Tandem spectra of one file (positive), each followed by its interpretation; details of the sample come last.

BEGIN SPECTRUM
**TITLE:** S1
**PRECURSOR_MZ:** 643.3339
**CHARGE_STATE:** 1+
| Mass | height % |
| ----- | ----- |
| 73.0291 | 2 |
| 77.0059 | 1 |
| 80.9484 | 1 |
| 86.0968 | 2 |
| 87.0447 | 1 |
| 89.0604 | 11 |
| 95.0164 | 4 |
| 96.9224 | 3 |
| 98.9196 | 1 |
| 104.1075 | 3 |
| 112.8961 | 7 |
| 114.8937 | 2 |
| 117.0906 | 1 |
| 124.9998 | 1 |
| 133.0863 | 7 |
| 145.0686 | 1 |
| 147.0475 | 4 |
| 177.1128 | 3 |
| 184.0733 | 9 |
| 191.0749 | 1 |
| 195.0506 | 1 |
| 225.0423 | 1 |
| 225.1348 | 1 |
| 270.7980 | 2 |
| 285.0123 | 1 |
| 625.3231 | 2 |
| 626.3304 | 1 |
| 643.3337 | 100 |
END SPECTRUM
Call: By mass alone: 104.1075 C5H14NO+, 89.0604 C4H9O2+, 87.0447 C4H7O2+, 86.0968 C5H12N+, 73.0291 C3H5O2+. Eluted at 0.7 min.

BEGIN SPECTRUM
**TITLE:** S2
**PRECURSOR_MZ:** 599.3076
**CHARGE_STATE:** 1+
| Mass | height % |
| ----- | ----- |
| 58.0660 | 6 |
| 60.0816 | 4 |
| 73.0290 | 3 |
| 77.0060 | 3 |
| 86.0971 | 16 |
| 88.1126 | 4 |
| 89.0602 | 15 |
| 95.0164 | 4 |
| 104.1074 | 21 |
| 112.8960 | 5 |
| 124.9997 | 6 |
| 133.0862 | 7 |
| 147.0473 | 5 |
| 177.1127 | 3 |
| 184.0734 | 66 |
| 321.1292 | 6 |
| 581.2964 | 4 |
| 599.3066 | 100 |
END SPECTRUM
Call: By mass alone: 104.1074 C5H14NO+, 89.0602 C4H9O2+, 88.1126 C5H14N+, 86.0971 C5H12N+, 60.0816 C3H10N+, 58.0660 C3H8N+. Eluted at 0.8 min.

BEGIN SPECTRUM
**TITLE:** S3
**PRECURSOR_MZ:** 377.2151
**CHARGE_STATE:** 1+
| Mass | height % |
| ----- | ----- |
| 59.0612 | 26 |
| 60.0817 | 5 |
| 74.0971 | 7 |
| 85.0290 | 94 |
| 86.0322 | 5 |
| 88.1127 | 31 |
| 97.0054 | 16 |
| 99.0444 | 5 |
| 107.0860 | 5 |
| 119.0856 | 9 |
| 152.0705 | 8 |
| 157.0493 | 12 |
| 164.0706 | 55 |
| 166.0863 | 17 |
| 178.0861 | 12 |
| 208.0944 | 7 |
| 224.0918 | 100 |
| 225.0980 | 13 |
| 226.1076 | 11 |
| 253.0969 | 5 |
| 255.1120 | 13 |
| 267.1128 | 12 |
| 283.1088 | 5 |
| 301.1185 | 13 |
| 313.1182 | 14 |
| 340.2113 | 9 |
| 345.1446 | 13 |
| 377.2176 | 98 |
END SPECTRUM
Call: By mass alone: 119.0856 C9H11+, 88.1127 C5H14N+, 85.0290 C4H5O2+, 74.0971 C4H12N+, 60.0817 C3H10N+, 59.0612 C2H7N2+. Eluted at 0.8 min.

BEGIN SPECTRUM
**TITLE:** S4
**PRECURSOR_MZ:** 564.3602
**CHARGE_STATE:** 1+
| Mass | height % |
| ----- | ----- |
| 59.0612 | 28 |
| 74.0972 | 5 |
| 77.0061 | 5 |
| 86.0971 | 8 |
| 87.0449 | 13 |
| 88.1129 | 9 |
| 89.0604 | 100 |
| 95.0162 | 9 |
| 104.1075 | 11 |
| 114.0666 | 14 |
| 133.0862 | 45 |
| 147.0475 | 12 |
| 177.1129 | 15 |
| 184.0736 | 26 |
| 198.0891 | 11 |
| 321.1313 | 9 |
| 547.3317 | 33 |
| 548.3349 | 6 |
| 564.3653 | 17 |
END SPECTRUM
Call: Likely dodecaethylene glycol, OCCOCCOCCOCCOCCOCCOCCOCCOCCOCCOCCOCCO (C24H50O13, [M+NH4]+). Likely class: Organooxygen compounds. Confidence 0.82. Eluted at 0.8 min.
Structure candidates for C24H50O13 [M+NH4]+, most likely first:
  dodecaethylene glycol, OCCOCCOCCOCCOCCOCCOCCOCCOCCOCCOCCOCCO, p=0.82
  other, p=0.18
Peaks:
  m/z 87.0449 C4H7O2+
  m/z 89.0604 C4H9O2+ (piece *CCOCCO)
  m/z 133.0862 C6H13O3+ (piece *CCOCCOCCO)
  m/z 177.1129 C8H17O4+ (piece *CCOCCOCCOCCO)
  m/z 198.0891 C10H14O4+•
  m/z 547.3317 C24H51O13+ (loss of NH3)
  m/z 564.3653 precursor

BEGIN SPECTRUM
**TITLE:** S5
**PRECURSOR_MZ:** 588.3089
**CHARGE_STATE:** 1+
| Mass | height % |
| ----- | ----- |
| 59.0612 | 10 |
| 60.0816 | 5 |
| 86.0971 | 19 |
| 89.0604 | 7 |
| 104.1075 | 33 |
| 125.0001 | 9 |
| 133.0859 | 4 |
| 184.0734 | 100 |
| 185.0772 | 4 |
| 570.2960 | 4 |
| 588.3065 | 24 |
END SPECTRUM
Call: By mass alone: 104.1075 C5H14NO+, 89.0604 C4H9O2+, 86.0971 C5H12N+, 59.0612 C2H7N2+. Eluted at 0.8 min.

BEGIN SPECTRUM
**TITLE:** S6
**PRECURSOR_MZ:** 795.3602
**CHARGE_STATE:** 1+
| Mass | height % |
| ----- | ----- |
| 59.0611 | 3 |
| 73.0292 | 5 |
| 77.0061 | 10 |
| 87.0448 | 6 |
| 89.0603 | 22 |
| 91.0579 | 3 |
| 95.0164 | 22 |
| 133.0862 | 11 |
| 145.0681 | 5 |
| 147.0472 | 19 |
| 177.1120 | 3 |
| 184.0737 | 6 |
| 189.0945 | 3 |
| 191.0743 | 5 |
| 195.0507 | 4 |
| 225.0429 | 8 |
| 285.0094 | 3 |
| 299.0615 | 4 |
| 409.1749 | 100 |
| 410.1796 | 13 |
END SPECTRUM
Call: By mass alone: 89.0603 C4H9O2+, 87.0448 C4H7O2+, 73.0292 C3H5O2+. Eluted at 1.0 min.

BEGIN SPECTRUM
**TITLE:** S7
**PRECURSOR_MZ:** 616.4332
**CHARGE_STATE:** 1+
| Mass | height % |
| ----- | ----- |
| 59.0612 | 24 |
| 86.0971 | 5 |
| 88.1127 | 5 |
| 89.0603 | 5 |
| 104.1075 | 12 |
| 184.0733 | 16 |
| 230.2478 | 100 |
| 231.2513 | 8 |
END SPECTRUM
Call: By mass alone: 104.1075 C5H14NO+, 88.1127 C5H14N+, 86.0971 C5H12N+, 59.0612 C2H7N2+. Eluted at 1.0 min.

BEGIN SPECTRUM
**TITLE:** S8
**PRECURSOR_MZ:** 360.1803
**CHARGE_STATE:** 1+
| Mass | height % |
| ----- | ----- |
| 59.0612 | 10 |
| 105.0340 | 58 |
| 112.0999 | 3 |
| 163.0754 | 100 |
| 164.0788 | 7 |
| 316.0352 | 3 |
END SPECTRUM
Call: [M+NH4]+ of C20H22O5; best candidate, uncertain: Di(propylene glycol) dibenzoate, CC(COCC(C)OC(=O)c1ccccc1)OC(=O)c1ccccc1. Likely class: Benzene and substituted derivatives. Confidence 0.61. Eluted at 1.1 min.
Structure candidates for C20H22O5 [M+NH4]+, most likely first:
  Di(propylene glycol) dibenzoate, CC(COCC(C)OC(=O)c1ccccc1)OC(=O)c1ccccc1, p=0.61
  2-(2-benzoyloxypropoxy)propyl benzoate, CC(COC(=O)c1ccccc1)OCC(C)OC(=O)c1ccccc1, p=0.14
  2-(1-benzoyloxypropan-2-yloxy)propyl benzoate, CC(COC(=O)c1ccccc1)OC(C)COC(=O)c1ccccc1, p=0.06
  3-(3-benzoyloxypropoxy)propyl benzoate, O=C(OCCCOCCCOC(=O)c1ccccc1)c1ccccc1, p=0.04
  other, p=0.15
Peaks:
  m/z 105.0340 C7H5O+
  m/z 163.0754 C10H11O2+

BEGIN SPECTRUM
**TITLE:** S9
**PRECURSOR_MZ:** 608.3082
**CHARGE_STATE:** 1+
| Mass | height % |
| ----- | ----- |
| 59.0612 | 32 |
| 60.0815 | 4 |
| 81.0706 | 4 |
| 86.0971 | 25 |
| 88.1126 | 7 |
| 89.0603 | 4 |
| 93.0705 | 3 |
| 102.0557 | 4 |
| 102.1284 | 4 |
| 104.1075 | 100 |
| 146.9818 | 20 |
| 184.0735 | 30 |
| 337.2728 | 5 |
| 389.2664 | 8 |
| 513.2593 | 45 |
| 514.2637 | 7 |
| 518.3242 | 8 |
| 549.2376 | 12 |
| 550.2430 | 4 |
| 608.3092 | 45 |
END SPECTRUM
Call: Losses from the precursor: C3H9N to 549.2376. By mass alone: 104.1075 C5H14NO+, 88.1126 C5H14N+, 86.0971 C5H12N+, 59.0612 C2H7N2+. Eluted at 1.1 min.

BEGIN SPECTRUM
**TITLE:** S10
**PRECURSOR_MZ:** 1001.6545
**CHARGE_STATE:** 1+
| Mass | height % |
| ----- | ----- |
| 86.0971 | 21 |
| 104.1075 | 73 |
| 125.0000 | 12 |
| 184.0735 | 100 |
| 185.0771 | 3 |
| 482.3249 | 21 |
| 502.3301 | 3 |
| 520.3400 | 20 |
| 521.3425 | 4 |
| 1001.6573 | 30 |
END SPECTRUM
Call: By mass alone: 104.1075 C5H14NO+, 86.0971 C5H12N+. Eluted at 1.3 min.

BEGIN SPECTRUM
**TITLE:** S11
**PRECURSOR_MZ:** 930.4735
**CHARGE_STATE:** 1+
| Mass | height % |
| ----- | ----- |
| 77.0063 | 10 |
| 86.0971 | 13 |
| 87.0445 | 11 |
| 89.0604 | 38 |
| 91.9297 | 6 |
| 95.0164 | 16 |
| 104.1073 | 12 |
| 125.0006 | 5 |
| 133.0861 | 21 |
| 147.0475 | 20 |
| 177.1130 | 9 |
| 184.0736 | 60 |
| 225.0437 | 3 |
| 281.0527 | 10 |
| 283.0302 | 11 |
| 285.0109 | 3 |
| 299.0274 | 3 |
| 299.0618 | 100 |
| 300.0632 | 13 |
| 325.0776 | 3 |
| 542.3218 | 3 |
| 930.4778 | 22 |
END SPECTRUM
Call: By mass alone: 104.1073 C5H14NO+, 89.0604 C4H9O2+, 87.0445 C4H7O2+, 86.0971 C5H12N+. Eluted at 1.4 min.

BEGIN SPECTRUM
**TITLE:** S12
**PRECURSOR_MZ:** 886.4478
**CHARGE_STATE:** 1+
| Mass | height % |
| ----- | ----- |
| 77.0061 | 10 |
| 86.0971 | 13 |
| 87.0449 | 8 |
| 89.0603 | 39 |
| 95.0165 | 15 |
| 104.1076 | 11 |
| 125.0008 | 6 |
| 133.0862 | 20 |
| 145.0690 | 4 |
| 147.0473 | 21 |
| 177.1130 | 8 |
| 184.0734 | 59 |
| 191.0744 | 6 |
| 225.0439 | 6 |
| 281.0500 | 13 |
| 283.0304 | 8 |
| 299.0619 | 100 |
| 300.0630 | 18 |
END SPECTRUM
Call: By mass alone: 104.1076 C5H14NO+, 89.0603 C4H9O2+, 87.0449 C4H7O2+, 86.0971 C5H12N+. Eluted at 1.4 min.

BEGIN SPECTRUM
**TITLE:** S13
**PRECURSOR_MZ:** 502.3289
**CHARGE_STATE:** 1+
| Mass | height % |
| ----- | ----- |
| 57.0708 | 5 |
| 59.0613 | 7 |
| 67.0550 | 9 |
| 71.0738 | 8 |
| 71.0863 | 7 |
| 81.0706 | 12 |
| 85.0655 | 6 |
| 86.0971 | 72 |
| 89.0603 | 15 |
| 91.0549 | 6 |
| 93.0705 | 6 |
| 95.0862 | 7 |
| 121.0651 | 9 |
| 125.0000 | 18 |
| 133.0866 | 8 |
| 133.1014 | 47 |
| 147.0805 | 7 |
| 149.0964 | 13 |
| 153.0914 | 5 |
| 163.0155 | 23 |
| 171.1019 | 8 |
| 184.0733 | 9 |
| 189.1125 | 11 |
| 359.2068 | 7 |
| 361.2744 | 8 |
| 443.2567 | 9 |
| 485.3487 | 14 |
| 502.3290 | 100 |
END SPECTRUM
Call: Tentative composition C26H49NO6P+. Another ion of the same compound would help confirm this. Confidence 0.71. Eluted at 1.5 min.
Peaks:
  m/z 57.0708 C4H9+
  m/z 67.0550 C5H7+
  m/z 71.0863 C5H11+
  m/z 81.0706 C6H9+
  m/z 85.0655 C5H9O+
  m/z 86.0971 C5H12N+
  m/z 91.0549 C7H7+
  m/z 93.0705 C7H9+
  m/z 95.0862 C7H11+
  m/z 121.0651 C8H9O+
  m/z 125.0000 C2H6O4P+
  m/z 133.1014 C10H13+
  m/z 147.0805 C10H11O+
  m/z 149.0964 C10H13O+
  m/z 153.0914 C9H13O2+
  m/z 163.0155 C5H8O4P+
  m/z 171.1019 C9H15O3+
  m/z 361.2744 C23H37O3+
  m/z 443.2567 C23H40O6P+ (loss of C3H9N)
  m/z 502.3290 precursor

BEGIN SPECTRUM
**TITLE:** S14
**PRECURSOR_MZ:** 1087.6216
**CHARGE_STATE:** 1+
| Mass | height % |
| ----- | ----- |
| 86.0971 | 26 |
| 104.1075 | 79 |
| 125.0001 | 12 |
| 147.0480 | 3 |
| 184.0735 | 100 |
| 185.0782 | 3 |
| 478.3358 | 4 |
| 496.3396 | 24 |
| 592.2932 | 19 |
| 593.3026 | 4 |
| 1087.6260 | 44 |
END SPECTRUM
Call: By mass alone: 104.1075 C5H14NO+, 86.0971 C5H12N+. Eluted at 1.6 min.

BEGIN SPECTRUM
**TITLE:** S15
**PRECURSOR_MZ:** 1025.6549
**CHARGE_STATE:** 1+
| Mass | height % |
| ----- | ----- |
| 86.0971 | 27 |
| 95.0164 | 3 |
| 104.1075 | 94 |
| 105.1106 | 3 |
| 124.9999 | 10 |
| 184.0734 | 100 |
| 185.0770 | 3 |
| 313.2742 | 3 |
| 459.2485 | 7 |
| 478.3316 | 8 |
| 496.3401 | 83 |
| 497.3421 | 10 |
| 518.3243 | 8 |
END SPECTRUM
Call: By mass alone: 104.1075 C5H14NO+, 86.0971 C5H12N+. Eluted at 1.6 min.

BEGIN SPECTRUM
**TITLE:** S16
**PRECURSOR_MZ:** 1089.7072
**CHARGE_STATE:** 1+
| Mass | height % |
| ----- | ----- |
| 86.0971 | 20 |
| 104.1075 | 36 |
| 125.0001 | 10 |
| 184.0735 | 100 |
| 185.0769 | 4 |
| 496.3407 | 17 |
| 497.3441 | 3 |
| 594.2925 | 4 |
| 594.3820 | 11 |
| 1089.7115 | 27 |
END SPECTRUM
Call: By mass alone: 104.1075 C5H14NO+, 86.0971 C5H12N+. Eluted at 1.6 min.

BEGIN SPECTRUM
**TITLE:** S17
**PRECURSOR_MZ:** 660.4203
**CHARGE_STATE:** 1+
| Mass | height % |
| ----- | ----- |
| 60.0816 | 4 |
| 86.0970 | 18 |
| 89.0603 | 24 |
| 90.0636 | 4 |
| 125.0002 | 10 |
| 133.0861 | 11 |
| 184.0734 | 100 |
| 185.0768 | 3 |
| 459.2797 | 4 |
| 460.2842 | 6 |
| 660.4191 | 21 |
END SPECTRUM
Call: Tentative composition C34H63NO9P+. Confidence 0.51. Eluted at 1.7 min.
Peaks:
  m/z 86.0970 C5H12N+
  m/z 125.0002 C2H6O4P+
  m/z 460.2842 C23H43NO6P+
  m/z 660.4191 precursor

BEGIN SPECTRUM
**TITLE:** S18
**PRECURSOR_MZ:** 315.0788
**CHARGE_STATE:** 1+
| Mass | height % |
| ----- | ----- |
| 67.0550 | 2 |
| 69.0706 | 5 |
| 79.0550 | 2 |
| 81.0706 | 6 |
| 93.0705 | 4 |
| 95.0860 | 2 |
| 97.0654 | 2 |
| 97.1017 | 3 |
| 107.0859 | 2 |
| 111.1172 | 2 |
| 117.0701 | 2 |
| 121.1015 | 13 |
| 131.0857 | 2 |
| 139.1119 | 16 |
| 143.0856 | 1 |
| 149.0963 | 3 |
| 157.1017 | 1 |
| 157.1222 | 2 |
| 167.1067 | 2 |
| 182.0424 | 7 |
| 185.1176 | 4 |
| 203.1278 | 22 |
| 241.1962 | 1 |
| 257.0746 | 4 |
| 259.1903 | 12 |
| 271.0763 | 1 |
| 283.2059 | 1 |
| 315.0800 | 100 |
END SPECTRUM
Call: Ion formula C10H16N2NaO8+; adduct and structure open. Likely class: Carboxylic acids and derivatives. Another ion of the same compound would help confirm this. Confidence 0.91. Eluted at 1.9 min.
Peaks:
  m/z 67.0550 C5H7+
  m/z 69.0706 C5H9+
  m/z 79.0550 C6H7+
  m/z 81.0706 C6H9+
  m/z 93.0705 C7H9+
  m/z 95.0860 C7H11+
  m/z 97.0654 C6H9O+
  m/z 97.1017 C7H13+
  m/z 107.0859 C8H11+
  m/z 111.1172 C8H15+
  m/z 117.0701 C9H9+
  m/z 121.1015 C9H13+
  m/z 131.0857 C10H11+
  m/z 139.1119 C9H15O+
  m/z 149.0963 C10H13O+
  m/z 182.0424 C6H9NNaO4+
  m/z 257.0746 C8H14N2NaO6+ (loss of C2H2O2)
  m/z 315.0800 precursor

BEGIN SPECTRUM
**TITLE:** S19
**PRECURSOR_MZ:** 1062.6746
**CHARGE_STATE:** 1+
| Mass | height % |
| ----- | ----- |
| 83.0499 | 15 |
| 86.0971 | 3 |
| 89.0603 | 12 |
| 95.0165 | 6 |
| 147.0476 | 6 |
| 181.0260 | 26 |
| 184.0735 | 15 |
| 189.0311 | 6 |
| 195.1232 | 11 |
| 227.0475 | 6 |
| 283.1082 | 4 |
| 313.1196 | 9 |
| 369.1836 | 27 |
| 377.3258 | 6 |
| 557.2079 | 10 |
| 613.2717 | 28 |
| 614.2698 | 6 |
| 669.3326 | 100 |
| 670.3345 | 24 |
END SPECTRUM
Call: By mass alone: 89.0603 C4H9O2+, 83.0499 C5H7O+. Eluted at 1.9 min.

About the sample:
Species: Homo sapiens
Run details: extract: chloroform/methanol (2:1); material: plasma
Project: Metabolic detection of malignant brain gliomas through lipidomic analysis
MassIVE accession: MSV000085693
